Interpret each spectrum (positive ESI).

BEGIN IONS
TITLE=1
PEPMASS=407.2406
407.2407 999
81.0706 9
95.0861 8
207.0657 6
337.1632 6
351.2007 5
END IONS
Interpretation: Best ion formula, uncertain: C21H36NaO6+. Energy setting: 27.5.
Fragment ions: 407.2407: precursor; 337.1632: C16H26NaO6+ (C5H10 lost); 207.0657: C11H11O4+; 95.0861: C7H11+; 81.0706: C6H9+

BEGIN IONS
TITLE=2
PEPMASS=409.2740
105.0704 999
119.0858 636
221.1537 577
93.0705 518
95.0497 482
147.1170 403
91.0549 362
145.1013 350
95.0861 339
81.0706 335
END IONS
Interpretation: Ion C27H37O3+, likely [M+H]+ of C27H36O3; structure open. Energy setting: 27.5.
Structure candidates for C27H36O3 [M+H]+, most likely first: Apo-10'-violaxanthal, CC(C=CC=O)=CC=CC=C(C)C=CC=C(C)C=CC12OC1(C)CC(O)CC2(C)C 0.23; CC(C=CC=O)=CC=CC=C(C)C=CC=C(C)C1C=C2C(C)(C)CC(O)CC2(C)O1 (in silico) 0.05; CC(=O)CCCC(C)(C)C(=O)C=CC(C)=CC=CC(C)=CC=CC=C(C)C=CC=O 0.03; something else 0.69
Fragment ions: 221.1537: C14H21O2+; 147.1170: C11H15+; 145.1013: C11H13+; 119.0858: C9H11+; 105.0704: C8H9+; 95.0861: C7H11+; 95.0497: C6H7O+; 93.0705: C7H9+; 91.0549: C7H7+; 81.0706: C6H9+

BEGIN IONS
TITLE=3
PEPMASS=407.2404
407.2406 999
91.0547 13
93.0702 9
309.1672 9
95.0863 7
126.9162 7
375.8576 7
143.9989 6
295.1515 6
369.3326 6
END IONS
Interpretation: Best ion formula, uncertain: C21H36NaO6+. Energy setting: 27.5.
Fragment ions: 407.2406: precursor; 309.1672: C15H26NaO5+ (C6H10O lost); 295.1515: C14H24NaO5+; 95.0863: C7H11+; 93.0702: C7H9+; 91.0547: C7H7+

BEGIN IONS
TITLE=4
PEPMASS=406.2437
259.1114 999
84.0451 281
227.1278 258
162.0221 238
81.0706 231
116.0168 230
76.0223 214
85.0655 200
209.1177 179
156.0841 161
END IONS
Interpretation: Best ion formula, uncertain: C19H36NO8+. This spectrum alone may not be enough to confirm it. Much of the strong signal is not assigned to this ion. Energy setting: 27.5.

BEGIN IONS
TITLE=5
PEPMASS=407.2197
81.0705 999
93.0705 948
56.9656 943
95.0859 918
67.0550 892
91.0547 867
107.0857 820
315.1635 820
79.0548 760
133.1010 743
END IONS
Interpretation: Best ion formula, uncertain: C24H32NaO4+. Energy setting: 27.5.
Fragment ions: 133.1010: C10H13+; 107.0857: C8H11+; 95.0859: C7H11+; 93.0705: C7H9+; 91.0547: C7H7+; 81.0705: C6H9+; 79.0548: C6H7+; 67.0550: C5H7+

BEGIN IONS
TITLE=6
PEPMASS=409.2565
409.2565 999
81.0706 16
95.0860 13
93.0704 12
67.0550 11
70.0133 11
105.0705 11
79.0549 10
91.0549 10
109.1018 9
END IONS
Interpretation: Ion C21H38NaO6+, likely [M+Na]+ of C21H38O6; structure open. Energy setting: 27.5.
Fragment ions: 409.2565: precursor; 109.1018: C8H13+; 105.0705: C8H9+; 95.0860: C7H11+; 93.0704: C7H9+; 91.0549: C7H7+; 81.0706: C6H9+; 79.0549: C6H7+; 67.0550: C5H7+

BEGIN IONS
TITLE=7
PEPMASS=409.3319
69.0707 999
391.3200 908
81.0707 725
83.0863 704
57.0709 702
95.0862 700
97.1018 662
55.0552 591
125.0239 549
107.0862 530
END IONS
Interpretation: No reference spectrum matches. No formula scored well. Fragments with one fitting formula: 125.0239 C6H5O3+, 107.0862 C8H11+, 97.1018 C7H13+, 95.0862 C7H11+. Energy setting: 27.5.

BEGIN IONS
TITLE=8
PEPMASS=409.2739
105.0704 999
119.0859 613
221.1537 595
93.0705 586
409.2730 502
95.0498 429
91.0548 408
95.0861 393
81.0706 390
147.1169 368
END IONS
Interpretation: Ion C27H37O3+, likely [M+H]+ of C27H36O3; structure open. Energy setting: 27.5.
Structure candidates for C27H36O3 [M+H]+, most likely first: Apo-10'-violaxanthal, CC(C=CC=O)=CC=CC=C(C)C=CC=C(C)C=CC12OC1(C)CC(O)CC2(C)C 0.23; CC(C=CC=O)=CC=CC=C(C)C=CC=C(C)C1C=C2C(C)(C)CC(O)CC2(C)O1 (in silico) 0.05; CC(=O)CCCC(C)(C)C(=O)C=CC(C)=CC=CC(C)=CC=CC=C(C)C=CC=O 0.03; something else 0.69
Fragment ions: 409.2730: precursor; 221.1537: C14H21O2+; 147.1169: C11H15+; 119.0859: C9H11+; 105.0704: C8H9+; 95.0861: C7H11+; 95.0498: C6H7O+; 93.0705: C7H9+; 91.0548: C7H7+; 81.0706: C6H9+

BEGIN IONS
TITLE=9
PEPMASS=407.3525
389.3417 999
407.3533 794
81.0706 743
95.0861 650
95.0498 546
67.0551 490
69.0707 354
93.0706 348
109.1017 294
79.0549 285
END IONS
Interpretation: The ion is C26H47O3+. Energy setting: 27.5.
Fragment ions: 407.3533: precursor; 389.3417: C26H45O2+ (H2O lost); 109.1017: C8H13+; 95.0861: C7H11+; 95.0498: C6H7O+; 93.0706: C7H9+; 81.0706: C6H9+; 79.0549: C6H7+; 69.0707: C5H9+; 67.0551: C5H7+

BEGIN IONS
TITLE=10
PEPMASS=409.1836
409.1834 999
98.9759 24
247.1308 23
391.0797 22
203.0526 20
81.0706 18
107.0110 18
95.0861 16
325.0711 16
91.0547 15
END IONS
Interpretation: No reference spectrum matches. No formula scored well. Mass differences fit C6H10O5 to 247.1308. Fragments with one fitting formula: 95.0861 C7H11+, 91.0547 C7H7+. Energy setting: 27.5.

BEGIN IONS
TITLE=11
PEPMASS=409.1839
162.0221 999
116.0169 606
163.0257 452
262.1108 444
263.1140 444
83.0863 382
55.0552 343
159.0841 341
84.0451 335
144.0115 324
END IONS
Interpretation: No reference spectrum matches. No formula scored well. Energy setting: 27.5.

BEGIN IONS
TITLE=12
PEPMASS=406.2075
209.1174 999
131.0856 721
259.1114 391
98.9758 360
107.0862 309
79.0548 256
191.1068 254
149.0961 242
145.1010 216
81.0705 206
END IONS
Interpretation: Ion C18H32NO9+, likely [M+NH4]+ of C18H28O9; structure open. Energy setting: 27.5.
Structure candidates for C18H28O9 [M+NH4]+, most likely first: CC=CC(CC1C(=O)CCC1CC(=O)O)OC1OC(CO)C(O)C(O)C1O 0.08; O=C(O)CC1CCC(=O)C1CCC=CCOC1OC(CO)C(O)C(O)C1O 0.07; O=C(O)CC1CCC(=O)C1CC=CCCOC1C(CO)OC(O)C(O)C1O 0.06; O=C(O)CC1CCC(=O)C1CC=CCCOCC1OC(O)C(O)C(O)C1O 0.03; something else 0.76
Fragment ions: 209.1174: C12H17O3+; 191.1068: C12H15O2+; 149.0961: C10H13O+; 145.1010: C11H13+; 131.0856: C10H11+; 107.0862: C8H11+; 81.0705: C6H9+; 79.0548: C6H7+

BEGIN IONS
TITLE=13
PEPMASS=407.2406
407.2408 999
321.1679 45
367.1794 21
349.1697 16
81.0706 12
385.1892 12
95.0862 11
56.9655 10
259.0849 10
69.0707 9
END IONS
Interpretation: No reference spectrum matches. No formula scored well. Fragments with one fitting formula: 95.0862 C7H11+. Energy setting: 27.5.

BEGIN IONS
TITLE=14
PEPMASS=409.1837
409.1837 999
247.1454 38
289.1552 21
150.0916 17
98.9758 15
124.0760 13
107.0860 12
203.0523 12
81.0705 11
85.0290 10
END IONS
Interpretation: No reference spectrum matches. No formula scored well. Fragments with one fitting formula: 150.0916 C9H12NO+, 124.0760 C7H10NO+, 107.0860 C8H11+, 85.0290 C4H5O2+, 81.0705 C6H9+. Energy setting: 27.5.

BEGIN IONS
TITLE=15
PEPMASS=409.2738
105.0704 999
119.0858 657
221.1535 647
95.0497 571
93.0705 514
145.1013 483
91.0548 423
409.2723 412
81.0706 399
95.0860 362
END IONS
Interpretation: Ion C27H37O3+, likely [M+H]+ of C27H36O3; structure open. Energy setting: 27.5.
Structure candidates for C27H36O3 [M+H]+, most likely first: Apo-10'-violaxanthal, CC(C=CC=O)=CC=CC=C(C)C=CC=C(C)C=CC12OC1(C)CC(O)CC2(C)C 0.23; CC(C=CC=O)=CC=CC=C(C)C=CC=C(C)C1C=C2C(C)(C)CC(O)CC2(C)O1 (in silico) 0.05; CC(=O)CCCC(C)(C)C(=O)C=CC(C)=CC=CC(C)=CC=CC=C(C)C=CC=O 0.03; something else 0.69
Fragment ions: 409.2723: precursor; 221.1535: C14H21O2+; 145.1013: C11H13+; 119.0858: C9H11+; 105.0704: C8H9+; 95.0860: C7H11+; 95.0497: C6H7O+; 93.0705: C7H9+; 91.0548: C7H7+; 81.0706: C6H9+

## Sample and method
Study organism: Phyllostachys edulis
Mass spectrometer: Q Exactive
Dataset: Reference metabolome of Phyllostachys edulis, several tissues, redundant spectra removed
